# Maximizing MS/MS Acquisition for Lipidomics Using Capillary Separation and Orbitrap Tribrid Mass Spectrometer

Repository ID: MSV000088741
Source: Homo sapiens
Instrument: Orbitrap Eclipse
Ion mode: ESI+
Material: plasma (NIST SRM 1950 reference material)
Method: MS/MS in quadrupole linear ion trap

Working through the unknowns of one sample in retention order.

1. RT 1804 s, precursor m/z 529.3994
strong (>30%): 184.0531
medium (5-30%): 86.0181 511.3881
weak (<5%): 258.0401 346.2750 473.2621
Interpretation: Precursor loses H2O to 511.3881. Best ion formula, uncertain: C32H53N2O4+. This scan alone may not settle the call.

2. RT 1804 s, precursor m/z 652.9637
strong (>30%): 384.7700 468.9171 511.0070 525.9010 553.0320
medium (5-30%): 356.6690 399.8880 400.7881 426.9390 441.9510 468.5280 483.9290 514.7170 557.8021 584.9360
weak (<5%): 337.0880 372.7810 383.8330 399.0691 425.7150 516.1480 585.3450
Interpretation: Reads as inorganic or metal-containing ion. (p = 0.65)

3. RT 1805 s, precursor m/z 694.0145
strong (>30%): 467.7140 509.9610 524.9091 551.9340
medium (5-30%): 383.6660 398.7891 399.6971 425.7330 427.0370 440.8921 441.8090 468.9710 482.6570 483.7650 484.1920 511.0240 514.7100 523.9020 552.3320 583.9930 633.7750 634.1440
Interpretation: Reads as inorganic or metal-containing ion. (p = 0.65)

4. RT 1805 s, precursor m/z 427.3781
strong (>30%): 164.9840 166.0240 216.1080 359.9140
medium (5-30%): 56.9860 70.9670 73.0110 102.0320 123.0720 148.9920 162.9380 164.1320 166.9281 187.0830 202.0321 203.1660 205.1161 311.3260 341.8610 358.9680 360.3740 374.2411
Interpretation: The ion is C26H51O4+. This scan alone may not settle the call. Some main peaks are unassigned, so the spectrum may be mixed.

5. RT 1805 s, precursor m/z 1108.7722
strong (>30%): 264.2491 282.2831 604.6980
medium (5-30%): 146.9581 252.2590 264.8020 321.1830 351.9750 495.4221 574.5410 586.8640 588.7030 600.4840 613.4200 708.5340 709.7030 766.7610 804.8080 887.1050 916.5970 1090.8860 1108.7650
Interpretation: Best ion formula, uncertain: C58H110NO18+. This scan alone may not settle the call. Some main peaks are unassigned, so the spectrum may be mixed.

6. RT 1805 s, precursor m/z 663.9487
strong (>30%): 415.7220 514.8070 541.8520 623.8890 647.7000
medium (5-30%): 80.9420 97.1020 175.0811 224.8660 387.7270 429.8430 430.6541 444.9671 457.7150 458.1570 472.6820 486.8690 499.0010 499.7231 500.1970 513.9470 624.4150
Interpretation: Reads as inorganic or metal-containing ion. (p = 0.65)

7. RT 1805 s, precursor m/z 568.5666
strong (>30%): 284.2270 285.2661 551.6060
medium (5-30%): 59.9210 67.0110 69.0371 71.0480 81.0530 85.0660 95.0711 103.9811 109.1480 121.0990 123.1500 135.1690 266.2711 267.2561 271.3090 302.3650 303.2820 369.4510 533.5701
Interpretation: Best ion formula, uncertain: C36H74NO3+. Some main peaks are unassigned, so the spectrum may be mixed.

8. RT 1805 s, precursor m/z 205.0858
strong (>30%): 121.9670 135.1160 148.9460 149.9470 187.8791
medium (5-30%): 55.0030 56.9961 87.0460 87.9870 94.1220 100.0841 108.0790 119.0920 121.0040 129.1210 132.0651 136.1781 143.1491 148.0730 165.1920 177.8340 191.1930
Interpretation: Best ion formula, uncertain: C12H13O3+. Some main peaks are unassigned, so the spectrum may be mixed.

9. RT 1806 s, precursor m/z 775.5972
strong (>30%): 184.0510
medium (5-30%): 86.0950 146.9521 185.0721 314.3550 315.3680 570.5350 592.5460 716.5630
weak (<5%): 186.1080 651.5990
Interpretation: Likely formula C42H80NO8P ([M+NH4]+, ion C42H84N2O8P+). (p = 0.74)

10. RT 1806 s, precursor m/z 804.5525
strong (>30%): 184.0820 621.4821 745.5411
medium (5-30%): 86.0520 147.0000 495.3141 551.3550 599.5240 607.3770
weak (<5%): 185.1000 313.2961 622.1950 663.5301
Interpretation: Best ion formula, uncertain: C44H80NNaO8P+. (p = 0.61)

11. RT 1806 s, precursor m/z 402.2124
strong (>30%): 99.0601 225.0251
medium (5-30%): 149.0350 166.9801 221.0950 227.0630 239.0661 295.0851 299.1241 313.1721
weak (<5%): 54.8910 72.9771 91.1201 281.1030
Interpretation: Reads as siloxane background ion. This scan alone may not settle the call. (p = 0.93)

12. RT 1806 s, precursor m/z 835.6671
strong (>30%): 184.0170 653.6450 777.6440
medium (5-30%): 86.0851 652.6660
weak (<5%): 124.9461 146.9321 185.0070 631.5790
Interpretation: The ion is C47H93N2NaO6P+. This scan alone may not settle the call.

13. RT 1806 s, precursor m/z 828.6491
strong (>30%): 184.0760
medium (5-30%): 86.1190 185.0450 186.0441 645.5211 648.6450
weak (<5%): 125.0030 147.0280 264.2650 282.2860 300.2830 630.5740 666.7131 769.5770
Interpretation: Peaks explained: 645.5211 C37H74O6P+, 184.0760 C12H10NO+. Best ion formula, uncertain: C47H91NO8P+.

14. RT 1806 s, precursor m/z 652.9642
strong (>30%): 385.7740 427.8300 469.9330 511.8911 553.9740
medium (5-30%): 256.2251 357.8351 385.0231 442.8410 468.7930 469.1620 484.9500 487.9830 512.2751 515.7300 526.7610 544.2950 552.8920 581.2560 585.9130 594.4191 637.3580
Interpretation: Reads as inorganic or metal-containing ion. (p = 0.65)

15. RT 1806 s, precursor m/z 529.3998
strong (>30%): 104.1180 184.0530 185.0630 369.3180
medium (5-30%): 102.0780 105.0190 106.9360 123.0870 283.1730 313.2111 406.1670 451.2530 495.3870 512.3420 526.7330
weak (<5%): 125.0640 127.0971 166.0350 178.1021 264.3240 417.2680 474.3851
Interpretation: Best ion formula, uncertain: C32H53N2O4+. This scan alone may not settle the call.

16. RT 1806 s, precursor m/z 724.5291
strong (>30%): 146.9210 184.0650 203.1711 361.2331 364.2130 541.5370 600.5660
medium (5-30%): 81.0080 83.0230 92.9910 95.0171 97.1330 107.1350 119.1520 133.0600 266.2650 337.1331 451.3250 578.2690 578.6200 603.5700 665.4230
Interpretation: Best ion formula, uncertain: C41H75NO7P+. This scan alone may not settle the call. Some main peaks are unassigned, so the spectrum may be mixed.

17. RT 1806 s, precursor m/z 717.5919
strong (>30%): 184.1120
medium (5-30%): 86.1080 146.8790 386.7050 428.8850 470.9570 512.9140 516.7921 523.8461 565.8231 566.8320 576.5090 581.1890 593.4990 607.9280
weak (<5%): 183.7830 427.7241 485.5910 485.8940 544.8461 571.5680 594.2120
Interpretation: Best ion formula, uncertain: C40H82N2O6P+. This scan alone may not settle the call. (p = 0.79)

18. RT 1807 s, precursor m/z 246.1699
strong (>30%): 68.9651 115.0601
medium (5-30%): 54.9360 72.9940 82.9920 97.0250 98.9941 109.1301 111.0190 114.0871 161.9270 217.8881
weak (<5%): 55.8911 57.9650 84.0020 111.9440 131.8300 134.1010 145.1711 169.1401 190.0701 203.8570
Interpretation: Best ion formula, uncertain: C12H24NO4+. Some main peaks are unassigned, so the spectrum may be mixed.

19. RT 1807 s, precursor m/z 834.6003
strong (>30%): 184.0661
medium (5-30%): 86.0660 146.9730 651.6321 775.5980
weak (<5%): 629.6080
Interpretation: Best ion formula, uncertain: C48H85NO8P+.

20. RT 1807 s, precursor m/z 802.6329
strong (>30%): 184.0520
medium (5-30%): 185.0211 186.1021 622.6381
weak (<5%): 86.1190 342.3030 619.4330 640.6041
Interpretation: Best ion formula, uncertain: C45H89NO8P+. This scan alone may not settle the call. (p = 0.74)

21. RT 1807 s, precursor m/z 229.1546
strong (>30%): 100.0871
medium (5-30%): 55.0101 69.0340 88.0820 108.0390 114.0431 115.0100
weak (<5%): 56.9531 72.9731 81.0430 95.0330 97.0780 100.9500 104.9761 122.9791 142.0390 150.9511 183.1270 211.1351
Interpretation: Best ion formula, uncertain: C11H21N2O3+. This scan alone may not settle the call. (p = 0.79)

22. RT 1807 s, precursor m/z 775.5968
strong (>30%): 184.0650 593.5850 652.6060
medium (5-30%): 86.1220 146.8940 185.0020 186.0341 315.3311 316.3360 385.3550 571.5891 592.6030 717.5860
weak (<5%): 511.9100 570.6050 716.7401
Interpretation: Fragment formulas: 717.5860 C40H82N2O6P+, 593.5850 C39H77O3+, 571.5891 C39H75N2+. Probably PC 34:2, C42H80NO8P, as [M+NH4]+. (p = 0.90)
